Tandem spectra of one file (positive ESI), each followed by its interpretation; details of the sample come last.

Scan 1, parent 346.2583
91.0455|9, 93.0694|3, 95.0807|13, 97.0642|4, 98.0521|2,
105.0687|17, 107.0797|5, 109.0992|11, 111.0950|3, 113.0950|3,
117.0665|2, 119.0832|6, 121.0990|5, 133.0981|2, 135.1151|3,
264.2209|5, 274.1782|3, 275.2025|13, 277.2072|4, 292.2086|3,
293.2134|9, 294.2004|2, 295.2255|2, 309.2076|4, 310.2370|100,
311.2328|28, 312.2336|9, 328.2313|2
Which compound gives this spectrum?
Best ion formula, uncertain: C18H36NO5+. (p = 0.66). Retention 12.8 min.
Assigned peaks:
  105.0687: C8H9+
  109.0992: C8H13+
  119.0832: C9H11+
  121.0990: C9H13+
  275.2025: C18H27O2+
  310.2370: C18H32NO3+

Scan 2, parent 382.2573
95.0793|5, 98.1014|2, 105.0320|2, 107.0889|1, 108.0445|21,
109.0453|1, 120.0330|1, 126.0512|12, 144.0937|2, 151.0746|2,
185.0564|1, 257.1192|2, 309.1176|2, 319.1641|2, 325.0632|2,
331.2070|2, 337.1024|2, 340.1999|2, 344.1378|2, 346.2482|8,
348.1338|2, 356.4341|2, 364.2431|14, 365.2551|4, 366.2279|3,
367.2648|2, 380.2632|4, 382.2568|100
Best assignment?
Best ion formula, uncertain: C19H37NNaO5+. This ion alone may not settle the call. (p = 0.70). Retention 13.5 min.
Assigned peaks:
  108.0445: C6H6NO+
  126.0512: C4H9NNaO2+
  151.0746: C9H11O2+
  364.2431: C19H35NNaO4+
  382.2568: C19H37NNaO5+ (precursor)

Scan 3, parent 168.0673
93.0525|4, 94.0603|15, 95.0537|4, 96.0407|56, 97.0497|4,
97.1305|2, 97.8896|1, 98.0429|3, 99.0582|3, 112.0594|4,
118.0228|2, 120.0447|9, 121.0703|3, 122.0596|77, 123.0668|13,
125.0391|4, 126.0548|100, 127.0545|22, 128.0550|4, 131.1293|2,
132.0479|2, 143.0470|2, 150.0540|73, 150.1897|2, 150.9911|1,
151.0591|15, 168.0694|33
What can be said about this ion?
Best ion formula, uncertain: C8H10NO3+. (p = 0.53). Retention 12.0 min.
Assigned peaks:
  120.0447: C7H6NO+
  122.0596: C7H8NO+
  126.0548: C6H8NO2+
  150.0540: C8H8NO2+

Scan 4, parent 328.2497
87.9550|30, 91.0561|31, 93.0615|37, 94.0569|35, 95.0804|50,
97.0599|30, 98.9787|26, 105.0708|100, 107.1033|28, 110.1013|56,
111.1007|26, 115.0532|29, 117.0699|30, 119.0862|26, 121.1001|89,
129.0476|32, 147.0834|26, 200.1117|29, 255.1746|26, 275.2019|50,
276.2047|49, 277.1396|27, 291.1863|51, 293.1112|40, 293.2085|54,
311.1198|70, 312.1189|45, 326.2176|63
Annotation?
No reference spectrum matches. No formula scored well. Precursor loses H2O + NH3 to 293.2085. Retention 13.4 min.

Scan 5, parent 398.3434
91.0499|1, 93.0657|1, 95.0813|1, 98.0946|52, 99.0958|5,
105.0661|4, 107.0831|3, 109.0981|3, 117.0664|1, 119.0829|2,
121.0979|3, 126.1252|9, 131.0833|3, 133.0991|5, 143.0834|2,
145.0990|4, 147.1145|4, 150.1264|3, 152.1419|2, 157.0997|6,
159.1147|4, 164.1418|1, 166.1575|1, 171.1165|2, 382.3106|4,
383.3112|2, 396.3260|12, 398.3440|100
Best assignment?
Ion C27H44NO+, likely [M+H]+ of C27H43NO; structure open. (p = 0.96). Retention 13.0 min.
Chance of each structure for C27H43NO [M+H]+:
  CC1CCC2C(C)C3C(CC4C5CCC6=CC(O)CCC6(C)C5CCC43C)N2C1, p=27%
  other, p=73%
Assigned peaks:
  98.0946: C6H12N+
  131.0833: C10H11+
  133.0991: C10H13+
  145.0990: C11H13+
  147.1145: C11H15+
  150.1264: C10H16N+
  157.0997: C12H13+
  159.1147: C12H15+
  382.3106: C26H40NO+
  398.3440: C27H44NO+ (precursor)

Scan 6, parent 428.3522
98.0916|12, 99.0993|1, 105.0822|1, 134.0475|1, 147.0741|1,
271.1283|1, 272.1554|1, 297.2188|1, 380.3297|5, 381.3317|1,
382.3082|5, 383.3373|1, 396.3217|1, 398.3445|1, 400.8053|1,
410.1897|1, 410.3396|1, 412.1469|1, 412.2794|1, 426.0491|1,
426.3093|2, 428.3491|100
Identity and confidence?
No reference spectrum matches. No formula scored well. Precursor loses C2H6O to 382.3082. Low-mass fragments fit 147.0741 C5H11N2O3+. Retention 13.5 min.

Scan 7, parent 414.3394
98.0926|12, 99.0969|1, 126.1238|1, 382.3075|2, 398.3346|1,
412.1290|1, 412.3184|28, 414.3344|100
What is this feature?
Ion formula C27H44NO2+; adduct and structure open. Retention 11.7 min.

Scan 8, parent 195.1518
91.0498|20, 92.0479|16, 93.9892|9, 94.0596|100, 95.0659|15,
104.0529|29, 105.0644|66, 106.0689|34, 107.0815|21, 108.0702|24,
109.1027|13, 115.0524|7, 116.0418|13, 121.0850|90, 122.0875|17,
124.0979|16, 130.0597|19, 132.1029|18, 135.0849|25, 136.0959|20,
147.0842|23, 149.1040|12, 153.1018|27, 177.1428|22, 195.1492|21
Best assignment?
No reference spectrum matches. No formula scored well. Retention 11.7 min.

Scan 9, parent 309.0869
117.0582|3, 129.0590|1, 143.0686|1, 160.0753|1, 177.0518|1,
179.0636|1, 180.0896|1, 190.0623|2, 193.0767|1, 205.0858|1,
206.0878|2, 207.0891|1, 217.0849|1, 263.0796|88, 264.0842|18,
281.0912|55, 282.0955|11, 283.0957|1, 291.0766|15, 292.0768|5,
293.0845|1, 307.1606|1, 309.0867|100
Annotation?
Likely Flazin, O=C(O)c1cc2c([nH]c3ccccc32)c(-c2ccc(CO)o2)n1 (C17H12N2O4, [M+H]+). (p = 0.74). Retention 12.0 min.
Chance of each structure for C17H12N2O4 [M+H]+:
  Flazin, O=C(O)c1cc2c([nH]c3ccccc32)c(-c2ccc(CO)o2)n1, p=74%
  other, p=26%
Assigned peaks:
  263.0796: C16H11N2O2+
  281.0912: C16H13N2O3+
  291.0766: C17H11N2O3+
  309.0867: C17H13N2O4+ (precursor)

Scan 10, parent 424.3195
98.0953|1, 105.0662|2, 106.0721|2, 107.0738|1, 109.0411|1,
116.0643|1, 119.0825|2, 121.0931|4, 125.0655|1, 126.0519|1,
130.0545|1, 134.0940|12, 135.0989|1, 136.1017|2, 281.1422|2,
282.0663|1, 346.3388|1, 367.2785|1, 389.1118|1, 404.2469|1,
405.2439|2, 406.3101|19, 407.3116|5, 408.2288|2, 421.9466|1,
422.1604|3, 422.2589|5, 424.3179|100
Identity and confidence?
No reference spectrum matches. No formula scored well. Precursor loses H2O to 406.3101. Low-mass fragments fit 98.0953 C6H12N+. Retention 12.4 min.

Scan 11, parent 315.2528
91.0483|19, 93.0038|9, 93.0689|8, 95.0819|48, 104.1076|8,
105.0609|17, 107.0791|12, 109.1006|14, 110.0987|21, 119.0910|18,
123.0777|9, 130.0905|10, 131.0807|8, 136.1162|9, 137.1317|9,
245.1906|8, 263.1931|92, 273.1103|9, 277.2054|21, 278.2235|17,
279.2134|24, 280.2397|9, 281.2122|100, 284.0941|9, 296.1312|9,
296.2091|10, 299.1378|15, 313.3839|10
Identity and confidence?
Best ion formula, uncertain: C18H35O4+. The call may need more than this one scan. Much of the strong signal is not assigned to this ion. Retention 13.4 min.

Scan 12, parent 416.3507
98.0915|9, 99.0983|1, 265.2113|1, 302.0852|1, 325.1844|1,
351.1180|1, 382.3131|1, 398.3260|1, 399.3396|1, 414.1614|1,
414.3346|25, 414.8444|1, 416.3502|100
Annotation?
Ion formula C27H46NO2+; adduct and structure open. Retention 12.1 min.

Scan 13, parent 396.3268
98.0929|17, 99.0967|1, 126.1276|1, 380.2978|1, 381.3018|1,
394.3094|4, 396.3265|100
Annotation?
Ion formula C27H42NO+; adduct and structure open. Retention 12.9 min.

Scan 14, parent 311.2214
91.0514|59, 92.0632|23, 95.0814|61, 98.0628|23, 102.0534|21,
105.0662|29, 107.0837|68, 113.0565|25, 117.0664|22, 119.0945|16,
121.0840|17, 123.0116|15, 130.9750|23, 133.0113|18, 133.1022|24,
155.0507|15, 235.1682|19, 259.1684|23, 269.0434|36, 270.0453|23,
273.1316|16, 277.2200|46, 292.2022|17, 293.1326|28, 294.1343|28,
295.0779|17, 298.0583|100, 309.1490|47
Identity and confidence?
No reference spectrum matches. No formula scored well. Low-mass fragments fit 121.0840 C5H13O3+, 102.0534 C4H8NO2+. Retention 13.5 min.

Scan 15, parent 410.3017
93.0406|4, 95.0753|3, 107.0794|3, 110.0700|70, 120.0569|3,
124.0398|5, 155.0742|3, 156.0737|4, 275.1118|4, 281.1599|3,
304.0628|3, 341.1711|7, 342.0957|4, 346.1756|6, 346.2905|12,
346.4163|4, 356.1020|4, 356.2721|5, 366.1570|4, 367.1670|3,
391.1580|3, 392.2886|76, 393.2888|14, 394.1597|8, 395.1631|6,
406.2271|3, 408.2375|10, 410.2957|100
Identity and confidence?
Best ion formula, uncertain: C22H40N3O4+. (p = 0.65). Retention 13.4 min.
Chance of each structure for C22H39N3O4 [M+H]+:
  3-hydroxyhexadecanoyl histidine, CCCCCCCCCCCCCC(O)CC(=O)NC(Cc1cnc[nH]1)C(=O)O (in silico), p=11%
  CCCCCCCCCCCCCCC(O)C(=O)NC(Cc1cnc[nH]1)C(=O)O (in silico), p=5%
  other, p=84%
Assigned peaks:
  107.0794: C3H11N2O2+
  110.0700: C5H8N3+
  124.0398: C6H6NO2+
  356.2721: C22H34N3O+
  392.2886: C22H38N3O3+
  410.2957: C22H40N3O4+ (precursor)

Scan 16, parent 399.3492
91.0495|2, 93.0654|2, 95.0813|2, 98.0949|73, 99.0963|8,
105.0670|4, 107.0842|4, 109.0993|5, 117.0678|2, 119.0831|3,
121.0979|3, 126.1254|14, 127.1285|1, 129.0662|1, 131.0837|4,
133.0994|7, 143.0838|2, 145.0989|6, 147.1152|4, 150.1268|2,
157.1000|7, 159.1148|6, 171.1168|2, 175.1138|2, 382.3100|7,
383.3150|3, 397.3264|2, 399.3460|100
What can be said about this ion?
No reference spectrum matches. No formula scored well. Low-mass fragments fit 126.1254 C8H16N+, 98.0949 C6H12N+. Retention 13.0 min.

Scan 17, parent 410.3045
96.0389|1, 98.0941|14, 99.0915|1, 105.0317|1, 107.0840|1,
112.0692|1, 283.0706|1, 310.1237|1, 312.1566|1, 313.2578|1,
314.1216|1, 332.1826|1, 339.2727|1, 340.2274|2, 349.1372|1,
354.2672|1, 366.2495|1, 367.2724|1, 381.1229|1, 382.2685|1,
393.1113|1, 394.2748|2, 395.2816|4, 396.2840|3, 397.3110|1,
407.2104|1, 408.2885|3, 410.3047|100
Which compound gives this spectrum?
Ion C27H40NO2+, likely [M+H]+ of C27H39NO2; structure open. This scan alone may not settle the call. (p = 0.87). Retention 11.8 min.
Chance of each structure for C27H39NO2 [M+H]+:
  CC1CCC2C(C)c3ccc4c(c3CN2C1)CC1C4CC(O)C2CC(O)CCC21C, p=21%
  other, p=79%
Assigned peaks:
  98.0941: C6H12N+
  105.0317: C7H5O+
  107.0840: C8H11+
  340.2274: C22H30NO2+
  382.2685: C25H36NO2+
  394.2748: C26H36NO2+
  396.2840: C26H38NO2+
  410.3047: C27H40NO2+ (precursor)

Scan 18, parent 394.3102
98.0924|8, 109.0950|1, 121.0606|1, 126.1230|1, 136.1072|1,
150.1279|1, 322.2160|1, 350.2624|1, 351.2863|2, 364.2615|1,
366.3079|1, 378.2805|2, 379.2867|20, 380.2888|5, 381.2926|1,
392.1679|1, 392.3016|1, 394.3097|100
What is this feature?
Best ion formula, uncertain: C27H40NO+. (p = 0.84). Retention 12.0 min.
Chance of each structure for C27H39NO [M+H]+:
  CC1CCC2C(C)C3C(CC4C5CCC6=CC(=O)C=CC6(C)C5CCC43C)N2C1 (in silico), p=16%
  other, p=84%
Assigned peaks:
  322.2160: C22H28NO+
  364.2615: C25H34NO+
  378.2805: C26H36NO+
  394.3097: C27H40NO+ (precursor)

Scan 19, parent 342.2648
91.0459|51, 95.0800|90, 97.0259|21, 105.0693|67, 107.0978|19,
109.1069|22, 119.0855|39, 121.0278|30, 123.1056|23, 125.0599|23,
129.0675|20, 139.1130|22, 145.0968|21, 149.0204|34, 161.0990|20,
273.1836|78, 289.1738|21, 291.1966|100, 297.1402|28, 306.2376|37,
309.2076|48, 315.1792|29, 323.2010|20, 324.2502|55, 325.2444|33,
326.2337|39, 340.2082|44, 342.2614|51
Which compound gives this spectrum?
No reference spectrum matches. No formula scored well. Precursor loses H2O to 324.2502. Retention 13.5 min.

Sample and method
Organism: Bacteria (unidentified marine isolate)
Acquired on: micrOTOF-Q II
Method: C18 reverse phase, ESI positive, micrOTOF-Q II
Material: bacterial culture extract
Medium: A1 liquid medium
Extract: ethyl acetate
Insecticidal activity class: C
Study: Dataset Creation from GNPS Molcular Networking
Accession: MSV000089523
